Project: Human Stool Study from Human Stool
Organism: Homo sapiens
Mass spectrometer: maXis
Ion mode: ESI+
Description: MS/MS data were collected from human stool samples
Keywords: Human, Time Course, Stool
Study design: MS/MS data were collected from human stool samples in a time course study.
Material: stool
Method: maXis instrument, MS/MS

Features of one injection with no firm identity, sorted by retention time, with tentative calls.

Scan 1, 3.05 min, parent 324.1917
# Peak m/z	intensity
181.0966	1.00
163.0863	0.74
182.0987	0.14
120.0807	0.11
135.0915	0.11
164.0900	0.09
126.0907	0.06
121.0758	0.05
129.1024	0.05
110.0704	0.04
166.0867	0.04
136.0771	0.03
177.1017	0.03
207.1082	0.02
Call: Best ion formula, uncertain: C14H27N3NaO4+. The call may need more than this one scan. (p = 0.58)

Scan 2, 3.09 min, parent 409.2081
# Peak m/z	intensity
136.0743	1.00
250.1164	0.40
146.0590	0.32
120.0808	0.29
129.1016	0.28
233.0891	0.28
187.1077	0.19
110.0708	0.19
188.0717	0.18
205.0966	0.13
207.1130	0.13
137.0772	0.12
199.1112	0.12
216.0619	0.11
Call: Formula: undetermined. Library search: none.

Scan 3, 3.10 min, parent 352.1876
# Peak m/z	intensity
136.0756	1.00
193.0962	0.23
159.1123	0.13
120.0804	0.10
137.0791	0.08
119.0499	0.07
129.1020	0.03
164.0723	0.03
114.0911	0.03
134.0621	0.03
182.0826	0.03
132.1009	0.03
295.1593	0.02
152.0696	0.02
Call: Ion C17H26N3O5+, likely [M+H]+ of C17H25N3O5; structure open. This scan alone may not settle the call. (p = 0.92).
Ranked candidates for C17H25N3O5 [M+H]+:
- Gly-Tyr-Leu, CC(C)CC(NC(=O)C(Cc1ccc(O)cc1)NC(=O)CN)C(=O)O (0.06)
- Gly-Leu-Tyr, CC(C)CC(NC(=O)CN)C(=O)NC(Cc1ccc(O)cc1)C(=O)O (0.04)
- other (0.90)

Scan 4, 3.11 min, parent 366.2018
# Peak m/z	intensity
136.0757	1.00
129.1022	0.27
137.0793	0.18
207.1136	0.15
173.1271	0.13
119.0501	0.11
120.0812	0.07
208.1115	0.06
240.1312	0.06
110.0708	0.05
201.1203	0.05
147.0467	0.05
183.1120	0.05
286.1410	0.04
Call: Ion C18H28N3O5+, likely [M+H]+ of C18H27N3O5; structure open. (p = 0.98).
Ranked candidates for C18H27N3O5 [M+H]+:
- Tyr-Ala-Leu, CC(C)CC(NC(=O)C(C)NC(=O)C(N)Cc1ccc(O)cc1)C(=O)O (0.07)
- Ala-Tyr-Leu, CC(C)CC(NC(=O)C(Cc1ccc(O)cc1)NC(=O)C(C)N)C(=O)O (0.03)
- other (0.90)

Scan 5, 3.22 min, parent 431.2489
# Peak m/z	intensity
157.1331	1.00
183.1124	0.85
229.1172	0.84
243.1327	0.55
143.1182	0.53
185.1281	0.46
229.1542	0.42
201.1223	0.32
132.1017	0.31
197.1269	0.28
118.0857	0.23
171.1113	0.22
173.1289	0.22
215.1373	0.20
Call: Small ions: 118.0857 C5H12NO2+. Formula: undetermined. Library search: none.

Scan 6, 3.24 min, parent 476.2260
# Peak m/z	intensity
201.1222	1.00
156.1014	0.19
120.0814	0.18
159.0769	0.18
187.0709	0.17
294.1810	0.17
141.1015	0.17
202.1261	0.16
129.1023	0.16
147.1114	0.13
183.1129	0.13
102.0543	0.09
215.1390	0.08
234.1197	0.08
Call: Small ions: 147.1114 C6H15N2O2+, 102.0543 C4H8NO2+. Formula: undetermined. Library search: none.

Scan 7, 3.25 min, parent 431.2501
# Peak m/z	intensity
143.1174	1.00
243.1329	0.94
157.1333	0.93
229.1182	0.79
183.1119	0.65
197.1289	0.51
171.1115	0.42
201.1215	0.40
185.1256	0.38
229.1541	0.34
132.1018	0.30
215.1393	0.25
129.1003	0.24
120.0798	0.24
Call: Formula: undetermined. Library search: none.

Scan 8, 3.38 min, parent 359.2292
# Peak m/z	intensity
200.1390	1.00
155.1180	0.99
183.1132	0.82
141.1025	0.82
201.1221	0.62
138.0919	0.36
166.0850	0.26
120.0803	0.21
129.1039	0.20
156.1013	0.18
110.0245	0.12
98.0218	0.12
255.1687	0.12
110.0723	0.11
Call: Tentatively Asn-Ile-Leu, CCC(C)C(NC(=O)C(N)CC(N)=O)C(=O)NC(CC(C)C)C(=O)O or a related isomer (C16H30N4O5, [M+H]+). (p = 0.52)

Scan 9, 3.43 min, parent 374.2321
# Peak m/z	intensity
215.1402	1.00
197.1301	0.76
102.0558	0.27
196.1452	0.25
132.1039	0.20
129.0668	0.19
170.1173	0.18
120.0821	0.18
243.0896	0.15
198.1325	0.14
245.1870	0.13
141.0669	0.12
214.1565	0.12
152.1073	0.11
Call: Neutral losses: C5H7NO3 to 245.1870. Ion C17H32N3O6+, likely [M+H]+ of C17H31N3O6; structure open. This scan alone may not settle the call. (p = 0.75)

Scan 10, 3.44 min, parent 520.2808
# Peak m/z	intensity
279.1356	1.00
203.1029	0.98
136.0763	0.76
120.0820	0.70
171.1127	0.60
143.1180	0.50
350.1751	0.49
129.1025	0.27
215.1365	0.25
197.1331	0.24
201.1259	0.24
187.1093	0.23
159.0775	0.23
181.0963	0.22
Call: Best ion formula, uncertain: C25H38N5O7+. This scan alone may not settle the call. (p = 0.70)

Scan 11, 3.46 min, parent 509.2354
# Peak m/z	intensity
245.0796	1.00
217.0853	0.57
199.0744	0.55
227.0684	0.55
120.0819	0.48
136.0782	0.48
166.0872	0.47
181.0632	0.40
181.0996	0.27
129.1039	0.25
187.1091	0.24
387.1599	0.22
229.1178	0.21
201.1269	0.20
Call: Small ions: 129.1039 C6H13N2O+. Formula: undetermined. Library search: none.

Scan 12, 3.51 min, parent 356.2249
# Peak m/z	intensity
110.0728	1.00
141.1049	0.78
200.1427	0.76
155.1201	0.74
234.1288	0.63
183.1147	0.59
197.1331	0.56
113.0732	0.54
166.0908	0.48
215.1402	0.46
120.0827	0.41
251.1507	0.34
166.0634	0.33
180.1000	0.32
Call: Formula: undetermined. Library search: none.

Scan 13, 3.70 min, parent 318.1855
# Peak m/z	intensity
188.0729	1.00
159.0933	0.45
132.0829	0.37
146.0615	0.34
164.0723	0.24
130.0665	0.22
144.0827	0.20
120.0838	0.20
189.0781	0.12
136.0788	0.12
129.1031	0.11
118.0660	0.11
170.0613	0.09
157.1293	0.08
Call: Candidate ion formulas, none certain: C14H28N3O3S+, score 0.14. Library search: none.

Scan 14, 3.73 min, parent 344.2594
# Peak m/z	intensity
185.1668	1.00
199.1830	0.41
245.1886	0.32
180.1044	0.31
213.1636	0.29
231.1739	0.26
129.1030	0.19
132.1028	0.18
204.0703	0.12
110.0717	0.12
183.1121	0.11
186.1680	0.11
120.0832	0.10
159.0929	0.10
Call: Best ion formula, uncertain: C22H34NO2+. This scan alone may not settle the call. Much of the strong signal is not assigned to this ion.

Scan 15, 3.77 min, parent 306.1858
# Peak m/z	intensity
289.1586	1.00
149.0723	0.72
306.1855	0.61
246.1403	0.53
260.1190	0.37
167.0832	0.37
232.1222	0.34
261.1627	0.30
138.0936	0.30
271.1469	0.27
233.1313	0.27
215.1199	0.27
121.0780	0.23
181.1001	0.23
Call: Neutral losses: NH3 to 289.1586, H2O + NH3 to 271.1469, CH3NO to 261.1627. Candidate ion formulas, none certain: C13H28N3O3S+, score 0.19. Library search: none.

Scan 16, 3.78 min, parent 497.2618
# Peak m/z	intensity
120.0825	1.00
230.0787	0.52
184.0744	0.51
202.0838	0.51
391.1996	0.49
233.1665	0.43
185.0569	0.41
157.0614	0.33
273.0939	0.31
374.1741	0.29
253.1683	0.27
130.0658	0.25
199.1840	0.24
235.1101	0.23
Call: Formula: undetermined. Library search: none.

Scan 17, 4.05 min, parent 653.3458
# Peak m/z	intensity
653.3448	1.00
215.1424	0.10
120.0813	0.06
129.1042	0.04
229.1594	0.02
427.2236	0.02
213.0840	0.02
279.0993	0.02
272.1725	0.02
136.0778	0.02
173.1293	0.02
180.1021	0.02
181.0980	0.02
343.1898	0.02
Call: Small ions: 129.1042 C6H13N2O+. Formula: undetermined. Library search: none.

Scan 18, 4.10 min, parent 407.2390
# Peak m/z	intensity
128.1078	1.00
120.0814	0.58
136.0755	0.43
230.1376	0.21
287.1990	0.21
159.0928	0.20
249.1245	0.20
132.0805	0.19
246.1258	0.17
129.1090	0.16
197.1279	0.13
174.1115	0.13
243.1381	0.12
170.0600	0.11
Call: Candidate ion formulas, none certain: C18H35N2O8+, score 0.15. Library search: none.

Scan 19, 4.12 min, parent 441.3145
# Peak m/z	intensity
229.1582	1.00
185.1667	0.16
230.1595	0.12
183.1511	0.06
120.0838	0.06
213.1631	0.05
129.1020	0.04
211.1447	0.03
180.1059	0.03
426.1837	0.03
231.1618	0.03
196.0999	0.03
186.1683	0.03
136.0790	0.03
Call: Candidate ion formulas, none certain: C24H45N2O3S+, score 0.22. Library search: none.

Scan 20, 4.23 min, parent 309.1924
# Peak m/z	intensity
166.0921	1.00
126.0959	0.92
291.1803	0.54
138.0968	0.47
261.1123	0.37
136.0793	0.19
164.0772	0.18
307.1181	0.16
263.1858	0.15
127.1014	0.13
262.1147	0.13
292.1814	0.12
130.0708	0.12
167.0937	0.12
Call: Neutral losses: H2O to 291.1803, CH2O2 to 263.1858. Formula: undetermined. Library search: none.

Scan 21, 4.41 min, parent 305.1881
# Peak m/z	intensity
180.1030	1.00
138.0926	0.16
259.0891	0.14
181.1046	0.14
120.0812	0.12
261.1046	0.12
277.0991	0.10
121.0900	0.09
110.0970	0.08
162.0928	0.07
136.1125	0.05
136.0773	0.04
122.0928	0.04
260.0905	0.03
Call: Best ion formula, uncertain: C17H25N2O3+. This scan alone may not settle the call. (p = 0.74)

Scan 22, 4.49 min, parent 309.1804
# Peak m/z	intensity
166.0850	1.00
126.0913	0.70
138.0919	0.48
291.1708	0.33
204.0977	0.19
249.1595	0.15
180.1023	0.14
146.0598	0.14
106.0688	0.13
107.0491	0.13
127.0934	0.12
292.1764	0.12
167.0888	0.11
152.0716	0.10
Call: Neutral losses: H2O to 291.1708, C2H4O2 to 249.1595. Best ion formula, uncertain: C16H25N2O4+. (p = 0.80)

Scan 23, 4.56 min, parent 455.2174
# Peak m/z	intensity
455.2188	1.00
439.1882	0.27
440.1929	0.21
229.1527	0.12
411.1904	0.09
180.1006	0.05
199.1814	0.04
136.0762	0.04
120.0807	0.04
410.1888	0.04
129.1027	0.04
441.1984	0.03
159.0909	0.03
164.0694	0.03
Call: Candidate ion formulas, none certain: C25H31N2O6+, score 0.22. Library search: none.

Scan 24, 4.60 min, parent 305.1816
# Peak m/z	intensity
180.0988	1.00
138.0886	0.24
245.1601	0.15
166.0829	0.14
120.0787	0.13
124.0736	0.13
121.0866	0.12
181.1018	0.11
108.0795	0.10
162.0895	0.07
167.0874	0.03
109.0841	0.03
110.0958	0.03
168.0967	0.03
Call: Neutral losses: C2H4O2 to 245.1601. Candidate ion formulas, none certain: C12H25N4O5+, score 0.16. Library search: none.

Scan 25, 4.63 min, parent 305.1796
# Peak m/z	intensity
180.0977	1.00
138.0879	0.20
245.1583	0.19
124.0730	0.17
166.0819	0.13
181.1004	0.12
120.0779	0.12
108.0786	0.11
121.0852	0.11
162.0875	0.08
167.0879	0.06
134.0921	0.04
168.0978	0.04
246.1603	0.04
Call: Neutral losses: C2H4O2 to 245.1583. Small ions: 121.0852 C5H13O3+. Formula: undetermined. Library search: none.

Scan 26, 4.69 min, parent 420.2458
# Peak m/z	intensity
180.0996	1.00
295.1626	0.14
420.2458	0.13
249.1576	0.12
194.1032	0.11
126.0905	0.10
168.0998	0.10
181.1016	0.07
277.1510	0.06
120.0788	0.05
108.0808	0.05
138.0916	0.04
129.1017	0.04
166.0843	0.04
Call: Best ion formula, uncertain: C22H34N3O5+. This scan alone may not settle the call. (p = 0.70)

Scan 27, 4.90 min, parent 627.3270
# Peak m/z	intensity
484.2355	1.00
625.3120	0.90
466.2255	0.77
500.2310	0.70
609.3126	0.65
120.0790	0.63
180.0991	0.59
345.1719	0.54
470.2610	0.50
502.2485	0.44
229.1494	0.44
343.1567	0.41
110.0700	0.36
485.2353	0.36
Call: Neutral losses: H2O to 609.3126. Formula: undetermined. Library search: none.

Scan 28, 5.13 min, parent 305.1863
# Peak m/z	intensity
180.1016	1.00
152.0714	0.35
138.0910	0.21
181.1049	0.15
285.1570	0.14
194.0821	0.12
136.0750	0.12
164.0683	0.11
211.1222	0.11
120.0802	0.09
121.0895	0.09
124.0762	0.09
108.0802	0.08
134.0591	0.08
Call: Best ion formula, uncertain: C22H25O+. Possibly formed in the source. Much of the strong signal is not assigned to this ion.

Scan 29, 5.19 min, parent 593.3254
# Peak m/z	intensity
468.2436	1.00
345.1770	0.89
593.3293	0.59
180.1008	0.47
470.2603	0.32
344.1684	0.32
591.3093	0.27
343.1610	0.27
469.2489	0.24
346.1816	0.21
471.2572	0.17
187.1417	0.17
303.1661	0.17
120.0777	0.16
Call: Ion C33H45N4O6+, likely [M+H]+ of C33H44N4O6; structure open. Class: Tetrapyrroles and derivatives. This scan alone may not settle the call. (p = 0.80).
Ranked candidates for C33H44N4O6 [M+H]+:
- CCC1=C(C)C(=O)NC1CC1=NC(=Cc2[nH]c(CC3NC(=O)C(CC)C3C)c(C)c2CCC(=O)O)C(CCC(=O)O)=C1C (in silico) (0.10)
- CCC=C(C)C(Cc1[nH]c(C=C2N=C(CC3NC(=O)C(C)=C3CC)C(C)=C2CCC(=O)O)c(CCC(=O)O)c1C)NC=O (0.03)
- other (0.87)
